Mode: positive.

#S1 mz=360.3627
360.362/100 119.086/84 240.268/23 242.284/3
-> Tentatively (4-ethylphenyl)methyl-dimethyl-tetradecylazanium, CCCCCCCCCCCCCC[N+](C)(C)Cc1ccc(CC)cc1 or a related isomer (C25H46N, [M]+). Class: Benzene and substituted derivatives. Eluted at 1267 s.
Ranked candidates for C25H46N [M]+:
- (4-ethylphenyl)methyl-dimethyl-tetradecylazanium, CCCCCCCCCCCCCC[N+](C)(C)Cc1ccc(CC)cc1: 37%
- other: 63%
Annotated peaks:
- 119.086 = C9H11+
- 240.268 = C16H34N+
- 242.284 = C16H36N+
- 360.362 = precursor

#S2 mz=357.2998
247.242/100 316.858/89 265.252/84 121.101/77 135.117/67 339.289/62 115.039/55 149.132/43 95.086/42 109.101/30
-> Ion C21H41O4+, likely [M+H]+ of C21H40O4; structure open. Class: Glycerolipids. Eluted at 1399 s.
Annotated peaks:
- 95.086 = C7H11+
- 109.101 = C8H13+
- 115.039 = C5H7O3+
- 121.101 = C9H13+
- 135.117 = C10H15+
- 149.132 = C11H17+
- 247.242 = C18H31+
- 265.252 = C18H33O+
- 339.289 = C21H39O3+

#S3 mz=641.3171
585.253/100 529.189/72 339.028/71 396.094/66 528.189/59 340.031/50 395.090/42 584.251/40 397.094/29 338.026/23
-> Neutral losses: C4H8 to 585.253. Formula: undetermined. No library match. Eluted at 1290 s.

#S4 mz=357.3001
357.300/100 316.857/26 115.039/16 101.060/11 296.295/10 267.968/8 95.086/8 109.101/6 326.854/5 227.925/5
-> Ion formula probably C21H41O4+. A better scan would help confirm this. Eluted at 1339 s.

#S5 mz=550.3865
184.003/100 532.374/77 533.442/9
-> Ion formula probably C28H57NO7P+. A better scan would help confirm this. Eluted at 1323 s.

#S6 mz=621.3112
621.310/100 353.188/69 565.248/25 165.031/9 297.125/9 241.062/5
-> Ion formula probably C33H51O7P2+. Eluted at 1298 s.
Ranked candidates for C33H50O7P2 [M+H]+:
- CC(C)(C)c1ccc(OP2(=O)OCC3(CO2)COP(=O)(c2ccc(C(C)(C)C)cc2C(C)(C)C)OC3)c(C(C)(C)C)c1 (in silico): 14%
- other: 86%
Annotated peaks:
- 165.031 = C5H10O4P+
- 241.062 = C11H14O4P+
- 297.125 = C15H22O4P+
- 353.188 = C19H30O4P+
- 565.248 = C29H43O7P2+
- 621.310 = precursor

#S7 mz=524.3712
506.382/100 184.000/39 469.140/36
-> The ion is C26H55NO7P+. Some main peaks are unassigned, so the spectrum may be mixed. Eluted at 1327 s.

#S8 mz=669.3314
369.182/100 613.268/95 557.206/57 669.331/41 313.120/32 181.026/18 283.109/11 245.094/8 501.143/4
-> Neutral losses: C4H8 to 613.268. Formula candidates: C41H46N2NaO5+ (score 0.13, explains 100%). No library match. Eluted at 1318 s.

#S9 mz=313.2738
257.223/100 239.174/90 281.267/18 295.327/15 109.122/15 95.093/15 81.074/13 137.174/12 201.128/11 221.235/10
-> The ion is C19H37O3+. A better scan would help confirm this. Eluted at 1351 s.

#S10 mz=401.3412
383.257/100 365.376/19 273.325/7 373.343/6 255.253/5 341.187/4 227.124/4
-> The ion is C27H45O2+. A better scan would help confirm this. Some main peaks are unassigned, so the spectrum may be mixed. Eluted at 1382 s.

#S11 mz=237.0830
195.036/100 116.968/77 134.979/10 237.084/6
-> Probably not a sample metabolite as such: calcium adduct ion, CaC8H21O3S+. Eluted at 1373 s.

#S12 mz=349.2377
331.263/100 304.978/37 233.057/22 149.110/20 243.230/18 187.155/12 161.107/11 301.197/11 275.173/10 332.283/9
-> Ion formula probably C21H33O4+. A better scan would help confirm this. Eluted at 1361 s.

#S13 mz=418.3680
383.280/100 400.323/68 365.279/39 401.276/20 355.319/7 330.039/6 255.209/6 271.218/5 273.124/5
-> Ion formula probably C27H48NO2+. Some main peaks are unassigned, so the spectrum may be mixed. Eluted at 1379 s.

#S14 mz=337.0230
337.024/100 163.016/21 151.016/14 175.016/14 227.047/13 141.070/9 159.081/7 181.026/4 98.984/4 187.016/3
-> Probably not a sample metabolite as such: calcium adduct ion, CaC13H13O8+. Eluted at 1289 s.

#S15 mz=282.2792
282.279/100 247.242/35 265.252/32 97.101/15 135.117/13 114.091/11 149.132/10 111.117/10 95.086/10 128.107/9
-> Tentatively the lipid FA 18:1 amide (C18H35NO, [M+H]+). Eluted at 1377 s.
Annotated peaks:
- 95.086 = C7H11+
- 97.101 = C7H13+
- 111.117 = C8H15+
- 114.091 = C6H12NO+
- 128.107 = C7H14NO+
- 135.117 = C10H15+
- 149.132 = C11H17+
- 247.242 = C18H31+
- 265.252 = C18H33O+
- 282.279 = precursor

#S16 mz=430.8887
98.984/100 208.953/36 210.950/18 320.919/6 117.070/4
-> Reads as inorganic or metal-containing ion. Eluted at 1329 s.

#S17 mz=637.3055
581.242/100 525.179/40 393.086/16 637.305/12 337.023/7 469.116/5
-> Neutral losses: C4H8 to 581.242. Formula candidates: C27H50NaO15+ (score 0.38, explains 100%). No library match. Eluted at 1324 s.

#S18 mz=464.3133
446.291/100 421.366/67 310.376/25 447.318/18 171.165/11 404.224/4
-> The ion is C23H47NO6P+. A better scan would help confirm this. Some main peaks are unassigned, so the spectrum may be mixed. Eluted at 1368 s.

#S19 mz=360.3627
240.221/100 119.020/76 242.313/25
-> The ion is C25H46N+. A better scan would help confirm this. Eluted at 1267 s.

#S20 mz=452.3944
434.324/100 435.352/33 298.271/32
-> Ion formula probably C24H54NO6+. A better scan would help confirm this. Some main peaks are unassigned, so the spectrum may be mixed. Eluted at 1352 s.

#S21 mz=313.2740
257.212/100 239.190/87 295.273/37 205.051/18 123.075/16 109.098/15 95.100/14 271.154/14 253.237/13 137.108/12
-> Ion formula probably C19H37O3+. Eluted at 1409 s.

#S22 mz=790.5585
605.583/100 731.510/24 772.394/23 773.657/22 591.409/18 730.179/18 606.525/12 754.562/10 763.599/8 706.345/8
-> Ion formula probably C42H81NO10P+. Eluted at 1364 s.
Annotated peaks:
- 605.583 = C40H77O3+
- 606.525 = C41H68NO2+
- 731.510 = C39H74NO9P+•

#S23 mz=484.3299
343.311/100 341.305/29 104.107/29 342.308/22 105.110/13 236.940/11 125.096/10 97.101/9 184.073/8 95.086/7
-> Neutral losses: C2H8NO4P to 343.311. Fragments with one fitting formula: 125.096 C8H13O+, 104.107 C5H14NO+, 97.101 C7H13+, 95.086 C7H11+. Formula: undetermined. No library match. Eluted at 1366 s.

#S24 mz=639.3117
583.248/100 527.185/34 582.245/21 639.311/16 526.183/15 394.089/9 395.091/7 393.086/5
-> Neutral losses: C4H8 to 583.248. Formula: undetermined. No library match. Eluted at 1333 s.

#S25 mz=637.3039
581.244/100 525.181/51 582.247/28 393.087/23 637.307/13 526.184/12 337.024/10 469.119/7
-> Ion formula probably C33H51O8P2+. Eluted at 1263 s.
Ranked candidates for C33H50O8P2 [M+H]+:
- CC(C)(C)c1ccc(OP2(=O)OCC3(CO2)COP(=O)(Oc2ccc(C(C)(C)C)cc2C(C)(C)C)OC3)c(C(C)(C)C)c1: 29%
- other: 71%
Annotated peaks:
- 393.087 = C15H23O8P2+
- 469.119 = C21H27O8P2+
- 525.181 = C25H35O8P2+
- 581.244 = C29H43O8P2+
- 637.307 = precursor

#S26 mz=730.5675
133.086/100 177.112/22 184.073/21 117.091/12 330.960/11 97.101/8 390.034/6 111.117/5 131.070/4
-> Tentatively CCCCCCCCCCCCCCCOCCOCCOCCOCCOCCOCCOCCOCCOCCOCCOCCO or a related isomer (C37H76O12, [M+NH4]+). Class: Organooxygen compounds. Eluted at 1352 s.
Ranked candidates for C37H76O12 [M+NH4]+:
- CCCCCCCCCCCCCCCOCCOCCOCCOCCOCCOCCOCCOCCOCCOCCOCCO: 55%
- other: 45%
Annotated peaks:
- 97.101 = C7H13+
- 111.117 = C8H15+
- 117.091 = C6H13O2+
- 131.070 = C6H11O3+
- 133.086 = C6H13O3+
- 177.112 = C8H17O4+
- 184.073 = C9H12O4+•

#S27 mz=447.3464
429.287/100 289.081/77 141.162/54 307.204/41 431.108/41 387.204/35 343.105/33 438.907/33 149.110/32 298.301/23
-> Ion formula probably C28H47O4+. A better scan would help confirm this. Some main peaks are unassigned, so the spectrum may be mixed. Eluted at 1405 s.

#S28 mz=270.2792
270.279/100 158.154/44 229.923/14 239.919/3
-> Ion C17H36NO+, likely [M+H]+ of C17H35NO; structure open. Eluted at 1307 s.
Ranked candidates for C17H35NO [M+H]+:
- N-octylnonanamide, CCCCCCCCNC(=O)CCCCCCCC: 12%
- other: 88%
Annotated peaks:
- 158.154 = C9H20NO+
- 270.279 = precursor

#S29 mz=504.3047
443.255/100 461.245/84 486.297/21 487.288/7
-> Likely the lipid LPE 18:0 (C23H48NO7P, [M+Na]+). A better scan would help confirm this. Eluted at 1357 s.
Annotated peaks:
- 443.255 = C21H41NaO6P+
- 486.297 = C23H46NNaO6P+

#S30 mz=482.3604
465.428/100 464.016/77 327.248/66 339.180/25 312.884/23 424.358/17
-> The ion is C24H53NO6P+. A better scan would help confirm this. Eluted at 1301 s.

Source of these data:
Organism or sample type: Homo sapiens
Mass spectrometer: LTQ Orbitrap Velos
This injection: time: 36 h; strain: Calu-3; method: lipidomics LC-MS/MS, positive mode, C18 column, LTQ Orbitrap Velos; material: cultured lung cells, lipid extract; extract: MPLEx chloroform/methanol, organic phase (lipids); treatment: pandemic H1N1 influenza virus (Cal04)
Project: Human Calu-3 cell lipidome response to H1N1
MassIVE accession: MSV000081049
